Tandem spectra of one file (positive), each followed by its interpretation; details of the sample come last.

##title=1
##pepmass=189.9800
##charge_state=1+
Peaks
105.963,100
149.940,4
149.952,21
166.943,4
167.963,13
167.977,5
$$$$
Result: Reads as inorganic or metal-containing ion. Confidence 0.80. Retention 111 s.

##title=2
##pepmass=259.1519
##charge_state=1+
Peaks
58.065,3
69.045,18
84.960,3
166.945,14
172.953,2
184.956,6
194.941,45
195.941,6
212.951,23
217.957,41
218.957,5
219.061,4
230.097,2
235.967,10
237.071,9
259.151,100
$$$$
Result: By mass alone: 69.045 C3H5N2+, 58.065 C3H8N+. Retention 112 s.

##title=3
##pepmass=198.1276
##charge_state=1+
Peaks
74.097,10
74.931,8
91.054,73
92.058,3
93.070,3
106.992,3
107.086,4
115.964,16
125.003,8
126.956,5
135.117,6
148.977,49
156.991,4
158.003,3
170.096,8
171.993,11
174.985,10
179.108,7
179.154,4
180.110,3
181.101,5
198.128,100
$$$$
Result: The ion is C14H16N+. Retention 113 s.

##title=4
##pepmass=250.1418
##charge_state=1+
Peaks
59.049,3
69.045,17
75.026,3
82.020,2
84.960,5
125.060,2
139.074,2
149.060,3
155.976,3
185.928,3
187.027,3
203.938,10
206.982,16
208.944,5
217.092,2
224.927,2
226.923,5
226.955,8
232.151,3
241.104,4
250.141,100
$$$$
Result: By mass alone: 125.060 C7H9O2+, 69.045 C3H5N2+, 59.049 C3H7O+. Retention 113 s.

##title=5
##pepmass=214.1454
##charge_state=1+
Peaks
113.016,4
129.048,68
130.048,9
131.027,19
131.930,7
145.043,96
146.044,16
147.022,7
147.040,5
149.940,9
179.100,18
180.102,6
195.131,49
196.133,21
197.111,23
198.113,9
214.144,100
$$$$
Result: Tentative composition C11H20NO3+. Retention 113 s.

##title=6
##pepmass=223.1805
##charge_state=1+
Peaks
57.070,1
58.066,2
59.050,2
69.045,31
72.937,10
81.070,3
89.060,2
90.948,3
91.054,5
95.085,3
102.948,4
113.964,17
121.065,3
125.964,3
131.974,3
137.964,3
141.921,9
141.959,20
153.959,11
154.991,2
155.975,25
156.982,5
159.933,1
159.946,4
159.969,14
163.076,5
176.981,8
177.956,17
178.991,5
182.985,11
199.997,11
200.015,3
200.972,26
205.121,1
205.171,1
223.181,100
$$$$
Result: Tentative composition C13H23N2O+. This spectrum alone may not be enough to confirm it. Some main peaks are unassigned, so the spectrum may be mixed. Retention 114 s.

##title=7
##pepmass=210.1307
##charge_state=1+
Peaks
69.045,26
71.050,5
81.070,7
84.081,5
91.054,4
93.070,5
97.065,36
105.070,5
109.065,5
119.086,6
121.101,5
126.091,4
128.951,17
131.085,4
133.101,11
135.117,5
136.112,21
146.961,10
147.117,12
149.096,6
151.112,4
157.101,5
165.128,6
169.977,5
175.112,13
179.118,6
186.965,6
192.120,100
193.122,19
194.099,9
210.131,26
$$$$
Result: Precursor loses H2O to 192.120. By mass alone: 147.117 C11H15+, 136.112 C9H14N+, 133.101 C10H13+, 119.086 C9H11+, 81.070 C6H9+. Retention 114 s.

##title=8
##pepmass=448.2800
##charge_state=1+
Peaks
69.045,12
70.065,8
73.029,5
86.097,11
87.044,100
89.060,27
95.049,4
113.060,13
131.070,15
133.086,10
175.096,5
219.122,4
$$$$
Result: Candidate ion formulas, none certain: C24H38N3O5+ (score 0.64, explains 94%). The first would be C24H37N3O5 as [M+H]+. Under C24H38N3O5+: assigned ions: 219.122 C10H19O5+, 175.096 C8H15O4+, 131.070 C6H11O3+, 113.060 C6H9O2+, 95.049 C6H7O+, 87.044 C4H7O2+, 86.097 C5H12N+, 73.029 C3H5O2+, 70.065 C4H8N+, 69.045 C3H5N2+. Retention 114 s.

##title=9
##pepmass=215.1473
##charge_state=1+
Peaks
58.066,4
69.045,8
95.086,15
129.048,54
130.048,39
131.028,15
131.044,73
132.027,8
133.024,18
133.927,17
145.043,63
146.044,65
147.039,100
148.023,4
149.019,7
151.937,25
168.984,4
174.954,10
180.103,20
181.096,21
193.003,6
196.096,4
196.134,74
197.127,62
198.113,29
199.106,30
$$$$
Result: By mass alone: 95.086 C7H11+. Retention 115 s.

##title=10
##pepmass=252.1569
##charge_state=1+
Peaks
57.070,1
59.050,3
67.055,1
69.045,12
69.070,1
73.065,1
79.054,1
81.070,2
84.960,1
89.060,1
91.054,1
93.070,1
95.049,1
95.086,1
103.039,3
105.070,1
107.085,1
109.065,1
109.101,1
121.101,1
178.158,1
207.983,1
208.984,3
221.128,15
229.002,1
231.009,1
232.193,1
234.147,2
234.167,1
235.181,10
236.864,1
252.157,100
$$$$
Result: Precursor loses H2O to 234.147. By mass alone: 109.101 C8H13+, 103.039 C4H7O3+, 95.086 C7H11+, 81.070 C6H9+, 73.065 C4H9O+, 69.070 C5H9+, 67.055 C5H7+, 59.050 C3H7O+. Retention 116 s.

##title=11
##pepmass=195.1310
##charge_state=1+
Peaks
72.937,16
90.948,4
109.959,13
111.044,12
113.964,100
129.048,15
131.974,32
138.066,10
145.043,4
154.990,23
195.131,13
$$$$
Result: Not annotated. Retention 117 s.

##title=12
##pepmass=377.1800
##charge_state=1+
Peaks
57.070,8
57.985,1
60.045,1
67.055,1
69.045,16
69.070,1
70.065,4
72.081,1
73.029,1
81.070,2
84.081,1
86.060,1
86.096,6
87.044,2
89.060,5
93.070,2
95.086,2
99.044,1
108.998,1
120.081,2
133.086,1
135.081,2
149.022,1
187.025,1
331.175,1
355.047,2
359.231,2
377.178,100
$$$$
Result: By mass alone: 135.081 C9H11O+, 133.086 C6H13O3+, 120.081 C8H10N+, 95.086 C7H11+, 93.070 C7H9+, 89.060 C4H9O2+, 87.044 C4H7O2+, 86.096 C5H12N+, 86.060 C4H8NO+, 84.081 C5H10N+, 81.070 C6H9+, 73.029 C3H5O2+, 72.081 C4H10N+, 70.065 C4H8N+, 69.070 C5H9+, 69.045 C3H5N2+, 67.055 C5H7+, 60.045 C2H6NO+, 57.070 C4H9+. Retention 118 s.

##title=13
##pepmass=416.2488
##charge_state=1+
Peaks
73.029,93 = C3H5O2+
87.044,5 = C4H7O2+
89.060,100 = C4H9O2+
133.086,64 = C6H13O3+
177.112,17 = C8H17O4+
205.107,6 = C9H17O5+
371.228,14 = C16H35O9+ (CH3NO lost)
399.223,4 = C17H35O10+ (NH3 lost)
$$$$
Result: Ion C17H38NO10+, likely [M+NH4]+ of C17H34O10; structure open. Class: Carboxylic acids and derivatives. Confidence 0.89. Retention 118 s.
Chance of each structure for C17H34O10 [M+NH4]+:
  O=COCCOCCOCCOCCOCCOCCOCCOCCO (in silico) (0.21)
  other (0.79)

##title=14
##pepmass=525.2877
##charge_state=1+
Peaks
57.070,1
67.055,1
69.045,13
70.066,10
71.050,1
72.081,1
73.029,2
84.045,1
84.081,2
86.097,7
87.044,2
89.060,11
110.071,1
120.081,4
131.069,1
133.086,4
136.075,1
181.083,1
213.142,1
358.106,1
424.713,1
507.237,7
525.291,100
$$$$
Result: By mass alone: 136.075 C8H10NO+, 133.086 C6H13O3+, 120.081 C8H10N+, 110.071 C5H8N3+, 89.060 C4H9O2+, 87.044 C4H7O2+, 86.097 C5H12N+, 84.081 C5H10N+, 84.045 C4H6NO+, 73.029 C3H5O2+, 72.081 C4H10N+, 71.050 C4H7O+, 70.066 C4H8N+, 69.045 C3H5N2+, 57.070 C4H9+. Retention 119 s.

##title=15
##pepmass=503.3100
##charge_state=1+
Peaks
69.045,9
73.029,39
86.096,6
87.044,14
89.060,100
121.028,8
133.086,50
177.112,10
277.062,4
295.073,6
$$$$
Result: By mass alone: 133.086 C6H13O3+, 89.060 C4H9O2+, 87.044 C4H7O2+, 86.096 C5H12N+, 73.029 C3H5O2+, 69.045 C3H5N2+. Candidate ion formulas, none certain: C21H48N2O9P+ (score 0.08, explains 85%). Retention 119 s.

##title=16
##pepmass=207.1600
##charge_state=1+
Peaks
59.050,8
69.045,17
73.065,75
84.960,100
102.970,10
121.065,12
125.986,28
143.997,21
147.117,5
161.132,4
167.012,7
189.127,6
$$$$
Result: Ion C10H23O4+, likely [M+H]+ of C10H22O4; structure open. Some main peaks are unassigned, so the spectrum may be mixed. Retention 120 s.

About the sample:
MS platform: Q Exactive
Sample: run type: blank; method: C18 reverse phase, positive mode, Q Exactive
Dataset: ONR Primary - plasma
Tags: sleep, GNPS, plasma, metabolomics
